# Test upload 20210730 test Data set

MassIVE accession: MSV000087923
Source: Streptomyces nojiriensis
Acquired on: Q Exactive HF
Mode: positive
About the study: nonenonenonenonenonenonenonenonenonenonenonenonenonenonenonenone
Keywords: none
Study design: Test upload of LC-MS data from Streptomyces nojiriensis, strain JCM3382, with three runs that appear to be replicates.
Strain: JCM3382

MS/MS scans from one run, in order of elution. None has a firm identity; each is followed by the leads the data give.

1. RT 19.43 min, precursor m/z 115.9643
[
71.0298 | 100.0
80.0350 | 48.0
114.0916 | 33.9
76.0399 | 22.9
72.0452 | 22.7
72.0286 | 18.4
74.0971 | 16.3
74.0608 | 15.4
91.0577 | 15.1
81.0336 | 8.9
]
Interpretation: No confident formula. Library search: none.

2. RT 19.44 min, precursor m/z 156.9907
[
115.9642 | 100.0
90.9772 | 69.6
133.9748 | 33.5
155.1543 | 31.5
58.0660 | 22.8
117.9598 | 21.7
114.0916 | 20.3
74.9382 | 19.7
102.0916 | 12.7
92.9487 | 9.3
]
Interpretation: No confident formula. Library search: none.

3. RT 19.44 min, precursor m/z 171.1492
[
171.1490 | 100.0 C9H19N2O+ precursor
89.0714 | 67.9 C3H9N2O+
72.0450 | 29.4 C3H6NO+
83.0862 | 11.4 C6H11+
90.9771 | 7.6
92.1200 | 7.2
130.0494 | 6.7
150.0143 | 5.2
69.0706 | 4.8 C5H9+
97.1018 | 4.8 C7H13+
]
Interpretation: Tentatively 3-Cyclohexyl-1,1-dimethylurea, CN(C)C(=O)NC1CCCCC1 or a related isomer (C9H18N2O, [M+H]+). Estimated probability 0.54.
Structure candidates for C9H18N2O [M+H]+, most likely first: 0.47 3-Cyclohexyl-1,1-dimethylurea, CN(C)C(=O)NC1CCCCC1 | 0.53 something else

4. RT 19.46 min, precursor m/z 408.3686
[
89.0602 | 100.0
133.0859 | 48.5
81.0191 | 29.5 CH5O4+
71.0863 | 25.2 C5H11+
57.0707 | 23.8 C4H9+
195.1225 | 22.9 C8H19O5+
250.1779 | 16.1
85.1019 | 14.4 C6H13+
94.0267 | 12.4
189.0061 | 11.9
]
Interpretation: Likely formula C22H46O5 ([M+NH4]+, ion C22H50NO5+). Estimated probability 0.74.
Structure candidates for C22H46O5 [M+NH4]+, most likely first: 0.41 2-[2-[2-(2-tetradecoxyethoxy)ethoxy]ethoxy]ethanol, CCCCCCCCCCCCCCOCCOCCOCCOCCO | 0.59 something else

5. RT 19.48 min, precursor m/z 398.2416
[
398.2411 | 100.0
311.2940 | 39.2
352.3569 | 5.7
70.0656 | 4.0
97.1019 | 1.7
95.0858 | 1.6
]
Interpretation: Ion formula probably C21H33N3NaO3+. This ion alone may not settle the call.

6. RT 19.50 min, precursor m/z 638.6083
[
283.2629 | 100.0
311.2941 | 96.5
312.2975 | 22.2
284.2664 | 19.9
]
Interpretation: Ion formula probably C40H80NO4+.

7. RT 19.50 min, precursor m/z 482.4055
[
89.0603 | 100.0
133.0860 | 59.2
177.1126 | 10.6
134.0898 | 7.1
414.2965 | 6.5
57.0707 | 6.2 C4H9+
283.1744 | 6.0
87.0443 | 5.9 C4H7O2+
184.8895 | 5.9
90.9767 | 5.6
]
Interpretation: Likely formula C25H52O7 ([M+NH4]+, ion C25H56NO7+). Likely class: Organooxygen compounds. Estimated probability 0.85.
Structure candidates for C25H52O7 [M+NH4]+, most likely first: 0.14 CCCCCCCCCCCCCOCCOCCOCCOCCOCCOCCO | 0.08 CCCCCCCCCCCC(C)OCCOCCOCCOCCOCCOCCO (in silico) | 0.78 something else

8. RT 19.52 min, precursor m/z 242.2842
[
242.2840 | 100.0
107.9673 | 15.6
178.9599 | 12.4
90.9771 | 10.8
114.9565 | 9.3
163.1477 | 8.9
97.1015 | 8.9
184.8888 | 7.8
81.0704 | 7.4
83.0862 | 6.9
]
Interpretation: Ion formula probably C16H36N+. This spectrum alone may not be enough to confirm it.

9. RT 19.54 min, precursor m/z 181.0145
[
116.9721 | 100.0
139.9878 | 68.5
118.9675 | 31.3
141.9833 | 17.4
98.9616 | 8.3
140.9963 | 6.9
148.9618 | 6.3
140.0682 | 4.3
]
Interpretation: Likely inorganic or metal-containing ion. Estimated probability 0.80.

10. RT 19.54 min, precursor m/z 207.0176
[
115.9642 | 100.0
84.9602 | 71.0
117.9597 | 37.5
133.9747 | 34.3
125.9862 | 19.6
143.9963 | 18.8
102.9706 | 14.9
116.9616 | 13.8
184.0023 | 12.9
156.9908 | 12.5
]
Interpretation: Likely inorganic or metal-containing ion. Estimated probability 0.80.

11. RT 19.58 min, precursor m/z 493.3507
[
493.3498 | 100.0 C27H50NaO6+ precursor
195.0990 | 85.0 C9H16NaO3+
299.2578 | 40.8 C18H35O3+
251.1250 | 10.8 C12H20NaO4+
196.1025 | 10.0
300.2606 | 7.9
95.0859 | 3.9 C7H11+
321.2394 | 3.7
109.1013 | 3.6 C8H13+
]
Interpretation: Ion formula probably C27H50NaO6+.

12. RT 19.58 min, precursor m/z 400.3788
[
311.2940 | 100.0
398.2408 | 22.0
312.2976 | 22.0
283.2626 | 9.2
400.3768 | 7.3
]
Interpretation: Ion formula probably C24H50NO3+.

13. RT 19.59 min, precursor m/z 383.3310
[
383.3303 | 100.0 C27H43O+ precursor
81.0705 | 19.8 C6H9+
95.0858 | 5.7 C7H11+
157.1015 | 4.0 C12H13+
109.1013 | 3.8 C8H13+
57.0706 | 3.3 C4H9+
97.1016 | 3.2 C7H13+
69.0704 | 2.6 C5H9+
107.0495 | 2.6 C7H7O+
247.2412 | 2.4
]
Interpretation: Tentatively 3,5-cholestadien-7-one, CC(C)CCCC(C)C1CCC2C3C(=O)C=C4C=CCCC4(C)C3CCC12C or a related isomer (C27H42O, [M+H]+). Likely class: Steroids and steroid derivatives. Estimated probability 0.51.
Structure candidates for C27H42O [M+H]+, most likely first: 0.23 3,5-cholestadien-7-one, CC(C)CCCC(C)C1CCC2C3C(=O)C=C4C=CCCC4(C)C3CCC12C | 0.20 CC(C)CCCC(C)C1CCC2C3=CC=C4CC(=O)CCC4(C)C3CCC21C | 0.06 CC(C)CCCC(C)C1CCC2C3=CC(=O)C4CC=CCC4(C)C3CCC21C | 0.51 something else

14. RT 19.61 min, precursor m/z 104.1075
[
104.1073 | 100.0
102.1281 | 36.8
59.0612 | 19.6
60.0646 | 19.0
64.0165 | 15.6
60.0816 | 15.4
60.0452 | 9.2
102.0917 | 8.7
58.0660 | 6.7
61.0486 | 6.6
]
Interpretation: Ion formula probably C5H14NO+. This spectrum alone may not be enough to confirm it.

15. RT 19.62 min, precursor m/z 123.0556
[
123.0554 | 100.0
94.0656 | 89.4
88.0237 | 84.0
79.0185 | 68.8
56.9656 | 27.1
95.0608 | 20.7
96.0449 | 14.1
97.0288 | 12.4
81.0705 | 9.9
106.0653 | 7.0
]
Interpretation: Ion formula probably C6H7N2O+.

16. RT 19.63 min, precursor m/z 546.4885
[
546.4878 | 100.0 C35H64NO3+ precursor
528.4774 | 32.2 C35H62NO2+
529.4795 | 16.5
60.0452 | 12.7 C2H6NO+
245.1580 | 12.0
89.0604 | 10.7
149.0189 | 10.0
81.0705 | 8.2 C6H9+
83.0858 | 7.2 C6H11+
475.1405 | 6.8
]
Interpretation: Ion formula probably C35H64NO3+. Estimated probability 0.81.

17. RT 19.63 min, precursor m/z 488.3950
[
299.2578 | 100.0 C18H35O3+
109.1013 | 57.8 C8H13+
229.1437 | 47.0 C12H21O4+
173.1171 | 34.2 C9H17O3+
300.2617 | 30.6
453.3547 | 25.7
149.0186 | 23.9
81.0706 | 15.2 C6H9+
67.0549 | 14.7 C5H7+
95.0862 | 13.2 C7H11+
]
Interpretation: Ion formula probably C27H54NO6+.

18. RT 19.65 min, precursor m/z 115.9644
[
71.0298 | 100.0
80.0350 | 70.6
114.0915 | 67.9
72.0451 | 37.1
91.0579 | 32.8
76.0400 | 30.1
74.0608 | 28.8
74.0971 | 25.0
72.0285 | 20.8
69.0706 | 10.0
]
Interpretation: No confident formula. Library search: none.

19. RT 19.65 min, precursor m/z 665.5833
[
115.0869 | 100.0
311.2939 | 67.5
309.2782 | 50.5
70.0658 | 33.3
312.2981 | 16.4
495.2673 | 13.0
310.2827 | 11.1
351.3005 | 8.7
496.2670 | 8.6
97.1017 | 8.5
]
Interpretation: Ion formula probably C40H77N2O5+.

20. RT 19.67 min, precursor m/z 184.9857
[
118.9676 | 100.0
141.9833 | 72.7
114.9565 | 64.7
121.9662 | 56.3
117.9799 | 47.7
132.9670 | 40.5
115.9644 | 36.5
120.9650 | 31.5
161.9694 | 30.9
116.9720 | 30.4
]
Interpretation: Likely inorganic or metal-containing ion. Estimated probability 0.80.

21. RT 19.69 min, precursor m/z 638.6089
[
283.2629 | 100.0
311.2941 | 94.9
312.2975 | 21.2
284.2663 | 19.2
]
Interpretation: Ion formula probably C40H80NO4+.

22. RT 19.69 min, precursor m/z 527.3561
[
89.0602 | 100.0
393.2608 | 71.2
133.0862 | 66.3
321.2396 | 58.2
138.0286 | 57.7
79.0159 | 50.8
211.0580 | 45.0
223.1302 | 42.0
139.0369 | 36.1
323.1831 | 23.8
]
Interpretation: Small ions: 133.0862 C6H13O3+, 89.0602 C4H9O2+. No confident formula. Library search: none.

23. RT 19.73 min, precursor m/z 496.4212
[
89.0602 | 100.0
494.3546 | 55.2
133.0860 | 54.0
195.0993 | 41.9
196.1027 | 22.5
86.0970 | 18.6
300.2622 | 16.3
184.0736 | 16.0
57.0707 | 13.2 C4H9+
71.0862 | 10.4 C5H11+
]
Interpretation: Ion formula probably C26H58NO7+. Estimated probability 0.58.
Structure candidates for C26H54O7 [M+NH4]+, most likely first: 0.19 3,6,9,12,15,18-Hexaoxadotriacontan-1-ol, CCCCCCCCCCCCCCOCCOCCOCCOCCOCCOCCO | 0.81 something else

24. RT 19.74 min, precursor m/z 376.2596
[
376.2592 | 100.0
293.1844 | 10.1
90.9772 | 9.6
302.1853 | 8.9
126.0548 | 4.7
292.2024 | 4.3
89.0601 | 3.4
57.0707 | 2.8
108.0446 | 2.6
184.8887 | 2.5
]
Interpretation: Ion formula probably C21H34N3O3+.

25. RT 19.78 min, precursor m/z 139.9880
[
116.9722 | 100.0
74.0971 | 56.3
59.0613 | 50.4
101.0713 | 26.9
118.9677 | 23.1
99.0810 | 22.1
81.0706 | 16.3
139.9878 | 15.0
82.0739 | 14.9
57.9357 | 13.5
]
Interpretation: No confident formula. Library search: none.

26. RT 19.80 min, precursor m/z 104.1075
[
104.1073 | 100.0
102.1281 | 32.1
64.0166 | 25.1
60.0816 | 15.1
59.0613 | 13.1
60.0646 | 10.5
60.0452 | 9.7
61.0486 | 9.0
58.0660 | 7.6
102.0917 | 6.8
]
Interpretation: Mass differences fit C2H6O to 58.0660. Small ions: 102.0917 C5H12NO+. No confident formula. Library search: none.

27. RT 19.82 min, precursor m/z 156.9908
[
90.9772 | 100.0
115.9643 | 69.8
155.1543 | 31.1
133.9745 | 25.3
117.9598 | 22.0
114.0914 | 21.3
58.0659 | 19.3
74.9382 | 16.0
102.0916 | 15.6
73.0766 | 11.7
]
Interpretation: No confident formula. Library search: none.

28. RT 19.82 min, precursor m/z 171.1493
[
171.1492 | 100.0 C9H19N2O+ precursor
89.0715 | 67.1 C3H9N2O+
90.9773 | 34.6
72.0451 | 25.4 C3H6NO+
83.0862 | 12.9 C6H11+
109.1017 | 8.4 C8H13+
130.1590 | 6.8
55.0551 | 6.4 C4H7+
117.9698 | 5.9
107.0860 | 5.8 C8H11+
]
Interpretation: [M+H]+ of C9H18N2O; best candidate, uncertain: 3-Cyclohexyl-1,1-dimethylurea, CN(C)C(=O)NC1CCCCC1. Estimated probability 0.59.
Structure candidates for C9H18N2O [M+H]+, most likely first: 0.59 3-Cyclohexyl-1,1-dimethylurea, CN(C)C(=O)NC1CCCCC1 | 0.41 something else

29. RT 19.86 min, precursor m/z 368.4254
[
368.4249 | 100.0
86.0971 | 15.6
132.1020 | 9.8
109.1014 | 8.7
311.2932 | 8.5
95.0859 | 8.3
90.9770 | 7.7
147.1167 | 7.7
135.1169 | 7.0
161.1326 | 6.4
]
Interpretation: Ion formula probably C25H54N+. This spectrum alone may not be enough to confirm it.

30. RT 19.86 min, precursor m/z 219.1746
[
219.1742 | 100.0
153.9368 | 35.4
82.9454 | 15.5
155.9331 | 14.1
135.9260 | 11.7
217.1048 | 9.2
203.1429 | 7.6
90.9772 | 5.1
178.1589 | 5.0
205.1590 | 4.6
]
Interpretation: Ion formula probably C15H23O+. This spectrum alone may not be enough to confirm it.

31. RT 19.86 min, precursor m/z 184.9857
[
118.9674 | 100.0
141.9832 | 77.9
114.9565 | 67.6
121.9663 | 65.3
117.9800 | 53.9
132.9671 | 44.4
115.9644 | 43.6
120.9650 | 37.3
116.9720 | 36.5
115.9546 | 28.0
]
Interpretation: Likely inorganic or metal-containing ion. Estimated probability 0.80.

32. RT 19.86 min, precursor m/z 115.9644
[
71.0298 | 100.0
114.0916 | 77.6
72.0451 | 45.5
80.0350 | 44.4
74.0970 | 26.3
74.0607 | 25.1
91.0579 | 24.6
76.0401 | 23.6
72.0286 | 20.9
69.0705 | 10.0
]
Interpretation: No confident formula. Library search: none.

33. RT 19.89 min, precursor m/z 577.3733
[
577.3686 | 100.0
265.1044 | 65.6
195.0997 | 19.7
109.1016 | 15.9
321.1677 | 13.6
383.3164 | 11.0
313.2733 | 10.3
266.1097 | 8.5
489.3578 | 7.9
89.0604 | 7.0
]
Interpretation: Small ions: 109.1016 C8H13+. No confident formula. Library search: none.

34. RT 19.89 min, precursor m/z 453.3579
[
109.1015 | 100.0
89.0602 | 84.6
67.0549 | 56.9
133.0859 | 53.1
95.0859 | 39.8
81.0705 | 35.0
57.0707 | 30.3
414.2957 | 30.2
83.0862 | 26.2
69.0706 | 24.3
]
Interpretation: Small ions: 133.0859 C6H13O3+, 109.1015 C8H13+, 95.0859 C7H11+, 89.0602 C4H9O2+, 81.0705 C6H9+. No confident formula. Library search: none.
